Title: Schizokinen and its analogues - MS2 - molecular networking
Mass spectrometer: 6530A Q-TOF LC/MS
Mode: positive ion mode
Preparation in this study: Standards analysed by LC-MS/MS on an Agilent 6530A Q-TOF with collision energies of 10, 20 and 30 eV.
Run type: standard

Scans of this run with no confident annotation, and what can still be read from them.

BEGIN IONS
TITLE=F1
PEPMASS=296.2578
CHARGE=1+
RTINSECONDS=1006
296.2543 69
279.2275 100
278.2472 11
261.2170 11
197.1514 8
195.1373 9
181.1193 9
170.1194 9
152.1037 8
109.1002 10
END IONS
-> Mass differences fit H2O to 278.2472. Fragments with one fitting formula: 109.1002 C8H13+. No formula scored well. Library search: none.

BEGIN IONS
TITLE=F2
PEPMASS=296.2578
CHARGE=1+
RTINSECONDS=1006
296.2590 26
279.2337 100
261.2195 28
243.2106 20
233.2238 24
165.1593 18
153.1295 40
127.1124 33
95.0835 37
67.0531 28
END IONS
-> Composition C18H34NO2+; not identified further.

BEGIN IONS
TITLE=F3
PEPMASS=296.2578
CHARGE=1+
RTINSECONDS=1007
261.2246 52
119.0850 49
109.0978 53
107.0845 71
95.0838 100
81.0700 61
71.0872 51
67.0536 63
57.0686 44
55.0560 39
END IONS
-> Composition C18H34NO2+; not identified further. Some main peaks are unassigned, so the spectrum may be mixed.

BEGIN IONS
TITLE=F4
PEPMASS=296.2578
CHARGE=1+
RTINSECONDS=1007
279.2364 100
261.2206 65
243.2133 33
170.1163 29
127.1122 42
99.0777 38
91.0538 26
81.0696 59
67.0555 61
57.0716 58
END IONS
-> Composition C18H34NO2+; not identified further. Some main peaks are unassigned, so the spectrum may be mixed.

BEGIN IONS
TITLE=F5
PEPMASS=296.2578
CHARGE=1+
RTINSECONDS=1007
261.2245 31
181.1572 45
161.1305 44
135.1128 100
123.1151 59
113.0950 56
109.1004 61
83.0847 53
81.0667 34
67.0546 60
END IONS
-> Composition C18H34NO2+; not identified further. Some main peaks are unassigned, so the spectrum may be mixed.

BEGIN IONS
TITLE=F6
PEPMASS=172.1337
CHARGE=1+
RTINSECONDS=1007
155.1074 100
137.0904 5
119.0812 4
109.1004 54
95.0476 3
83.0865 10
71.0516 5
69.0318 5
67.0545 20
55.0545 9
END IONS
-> Composition C9H18NO2+; not identified further. This scan alone may not settle the call.

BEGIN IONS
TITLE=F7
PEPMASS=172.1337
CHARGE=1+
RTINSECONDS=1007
155.1019 13
137.0931 26
109.1001 100 C8H13+ loss of CH5NO2
95.0876 19
81.0721 19
69.0685 13
67.0543 77 C5H7+
59.0477 11
57.0705 9 C4H9+
55.0538 11 C4H7+
END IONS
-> Composition C9H18NO2+; not identified further. This scan alone may not settle the call.

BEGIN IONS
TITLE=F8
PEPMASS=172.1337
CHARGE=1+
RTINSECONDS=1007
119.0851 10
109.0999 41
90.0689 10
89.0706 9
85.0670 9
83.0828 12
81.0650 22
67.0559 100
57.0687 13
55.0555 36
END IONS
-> Composition C9H18NO2+; not identified further. This scan alone may not settle the call. Some main peaks are unassigned, so the spectrum may be mixed.

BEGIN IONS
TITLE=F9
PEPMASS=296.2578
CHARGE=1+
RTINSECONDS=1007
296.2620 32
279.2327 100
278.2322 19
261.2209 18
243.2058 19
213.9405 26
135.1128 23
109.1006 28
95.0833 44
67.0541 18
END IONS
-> Composition C18H34NO2+; not identified further.

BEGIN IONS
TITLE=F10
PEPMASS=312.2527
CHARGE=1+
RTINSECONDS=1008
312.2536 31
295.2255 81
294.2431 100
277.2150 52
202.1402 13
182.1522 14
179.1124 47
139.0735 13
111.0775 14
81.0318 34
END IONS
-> Composition C18H34NO3+; not identified further.

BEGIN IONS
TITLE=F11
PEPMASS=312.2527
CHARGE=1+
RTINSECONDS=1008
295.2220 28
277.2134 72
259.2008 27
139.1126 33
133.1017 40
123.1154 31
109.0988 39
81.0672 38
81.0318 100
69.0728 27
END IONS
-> Composition C18H34NO3+; not identified further.

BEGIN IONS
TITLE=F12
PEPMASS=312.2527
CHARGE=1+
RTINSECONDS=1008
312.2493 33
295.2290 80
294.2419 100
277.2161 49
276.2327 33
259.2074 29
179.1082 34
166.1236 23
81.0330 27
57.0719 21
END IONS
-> Likely formula C18H33NO3 ([M+H]+, ion C18H34NO3+).

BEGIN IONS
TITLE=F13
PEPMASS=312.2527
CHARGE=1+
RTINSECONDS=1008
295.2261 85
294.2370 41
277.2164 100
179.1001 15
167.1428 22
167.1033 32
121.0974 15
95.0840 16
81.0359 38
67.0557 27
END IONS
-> Composition C18H34NO3+; not identified further. Some main peaks are unassigned, so the spectrum may be mixed.

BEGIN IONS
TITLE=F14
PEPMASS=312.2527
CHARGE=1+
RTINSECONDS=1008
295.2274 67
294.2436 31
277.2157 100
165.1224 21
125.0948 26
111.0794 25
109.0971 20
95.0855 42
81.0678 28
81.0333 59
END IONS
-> Composition C18H34NO3+; not identified further.

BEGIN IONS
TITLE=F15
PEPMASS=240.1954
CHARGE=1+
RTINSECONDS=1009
223.1650 21
149.1305 21
135.1137 19
131.0892 17
123.0788 48 C8H11O+
121.1012 20 C9H13+
107.0842 25 C8H11+
95.0859 100 C7H11+
81.0704 60 C6H9+
57.0334 33 C3H5O+
END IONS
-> Ion formula probably C14H26NO2+. This scan alone may not settle the call.

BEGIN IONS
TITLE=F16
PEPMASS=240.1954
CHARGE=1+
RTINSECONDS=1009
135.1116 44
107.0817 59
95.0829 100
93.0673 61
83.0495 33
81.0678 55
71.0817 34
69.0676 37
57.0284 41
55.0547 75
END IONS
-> Ion formula probably C14H26NO2+. Some main peaks are unassigned, so the spectrum may be mixed.

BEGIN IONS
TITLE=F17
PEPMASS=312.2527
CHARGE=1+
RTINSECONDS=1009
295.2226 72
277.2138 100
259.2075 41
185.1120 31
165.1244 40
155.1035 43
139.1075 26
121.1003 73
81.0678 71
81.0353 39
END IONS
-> Composition C18H34NO3+; not identified further. Some main peaks are unassigned, so the spectrum may be mixed.

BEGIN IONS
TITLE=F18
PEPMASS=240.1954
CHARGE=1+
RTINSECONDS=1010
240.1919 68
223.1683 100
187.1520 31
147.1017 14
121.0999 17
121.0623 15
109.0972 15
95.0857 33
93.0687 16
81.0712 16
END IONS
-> Mass differences fit NH3 to 223.1683. Fragments with one fitting formula: 121.0999 C9H13+, 95.0857 C7H11+, 93.0687 C7H9+. No formula scored well. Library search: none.

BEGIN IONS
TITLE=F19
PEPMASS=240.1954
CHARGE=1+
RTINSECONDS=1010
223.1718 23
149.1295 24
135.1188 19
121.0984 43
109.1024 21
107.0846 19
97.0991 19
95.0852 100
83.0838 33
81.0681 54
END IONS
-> Composition C14H26NO2+; not identified further. This scan alone may not settle the call. Some main peaks are unassigned, so the spectrum may be mixed.

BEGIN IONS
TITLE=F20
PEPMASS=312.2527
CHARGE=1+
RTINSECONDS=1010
312.2483 25 precursor
295.2277 75
294.2419 100 C18H32NO2+ loss of H2O
277.2150 62 C18H29O2+ loss of H2O + NH3
202.1364 13
179.1018 8
167.1475 11
149.0927 9
105.0729 13
55.0549 11 C4H7+
END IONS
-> Composition C18H34NO3+; not identified further. This scan alone may not settle the call.

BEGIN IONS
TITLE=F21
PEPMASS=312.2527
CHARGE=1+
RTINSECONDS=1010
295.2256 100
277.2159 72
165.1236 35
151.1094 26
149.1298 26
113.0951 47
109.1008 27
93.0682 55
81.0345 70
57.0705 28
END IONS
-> Composition C18H34NO3+; not identified further.

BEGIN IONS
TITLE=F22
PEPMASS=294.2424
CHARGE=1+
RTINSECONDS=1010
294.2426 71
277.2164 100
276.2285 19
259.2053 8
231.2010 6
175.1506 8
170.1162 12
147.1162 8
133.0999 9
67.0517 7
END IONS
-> Ion formula probably C18H32NO2+.

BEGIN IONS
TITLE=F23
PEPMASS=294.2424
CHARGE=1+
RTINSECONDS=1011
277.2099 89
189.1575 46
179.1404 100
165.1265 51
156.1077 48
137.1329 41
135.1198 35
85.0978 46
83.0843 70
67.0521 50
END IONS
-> Composition C18H32NO2+; not identified further. Some main peaks are unassigned, so the spectrum may be mixed.

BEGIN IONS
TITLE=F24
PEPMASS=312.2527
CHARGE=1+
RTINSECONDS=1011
295.2256 71 C18H31O3+ loss of NH3
294.2411 100 C18H32NO2+ loss of H2O
277.2184 47
276.2212 6
202.1428 18 C10H20NO3+
186.1391 6
165.1227 10
157.1023 7
97.0658 7
95.0845 7 C7H11+
END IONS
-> Composition C18H34NO3+; not identified further. This scan alone may not settle the call.
Possible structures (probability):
- 8-(5-hexylfuran-2-yl)octanoic acid, CCCCCCc1ccc(CCCCCCCC(=O)O)o1 as [M+NH4]+: 0.07
- ethyl 2-(2-amino-2-oxoethylidene)tetradecanoate, CCCCCCCCCCCCC(=CC(N)=O)C(=O)OCC as [M+H]+: 0.04
- none of these: 0.89

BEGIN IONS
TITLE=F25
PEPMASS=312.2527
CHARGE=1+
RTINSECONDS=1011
295.2289 66
294.2413 49 C18H32NO2+ loss of H2O
277.2156 100 C18H29O2+ loss of H2O + NH3
185.1103 7
169.1194 8
165.1285 8
113.0942 19
107.0862 8
85.0292 9
81.0343 22
END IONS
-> Composition C18H34NO3+; not identified further. This scan alone may not settle the call.
Possible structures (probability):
- 8-(5-hexylfuran-2-yl)octanoic acid, CCCCCCc1ccc(CCCCCCCC(=O)O)o1 as [M+NH4]+: 0.07
- ethyl 2-(2-amino-2-oxoethylidene)tetradecanoate, CCCCCCCCCCCCC(=CC(N)=O)C(=O)OCC as [M+H]+: 0.04
- none of these: 0.89

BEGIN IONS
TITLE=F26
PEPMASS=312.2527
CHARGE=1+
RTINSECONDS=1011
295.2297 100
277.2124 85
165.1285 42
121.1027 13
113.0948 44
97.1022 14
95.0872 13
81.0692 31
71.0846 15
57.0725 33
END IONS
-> Composition C18H34NO3+; not identified further.

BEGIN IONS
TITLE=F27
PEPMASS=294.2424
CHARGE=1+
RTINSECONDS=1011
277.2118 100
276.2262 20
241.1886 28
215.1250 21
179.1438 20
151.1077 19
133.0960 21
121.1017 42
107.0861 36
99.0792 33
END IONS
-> Composition C18H32NO2+; not identified further.

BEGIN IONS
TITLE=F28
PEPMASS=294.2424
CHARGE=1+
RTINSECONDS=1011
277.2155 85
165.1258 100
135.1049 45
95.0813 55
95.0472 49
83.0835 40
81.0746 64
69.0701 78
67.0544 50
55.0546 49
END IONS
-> Composition C18H32NO2+; not identified further. Some main peaks are unassigned, so the spectrum may be mixed.

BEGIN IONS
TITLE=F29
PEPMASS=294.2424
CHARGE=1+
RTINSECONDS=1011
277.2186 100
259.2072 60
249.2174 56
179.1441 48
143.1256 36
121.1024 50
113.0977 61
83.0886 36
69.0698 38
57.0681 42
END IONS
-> Composition C18H32NO2+; not identified further. Some main peaks are unassigned, so the spectrum may be mixed.

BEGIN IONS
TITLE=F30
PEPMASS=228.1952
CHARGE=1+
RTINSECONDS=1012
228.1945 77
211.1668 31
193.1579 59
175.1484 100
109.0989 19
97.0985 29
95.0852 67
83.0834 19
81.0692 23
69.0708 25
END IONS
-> Composition C13H26NO2+; not identified further. This scan alone may not settle the call.
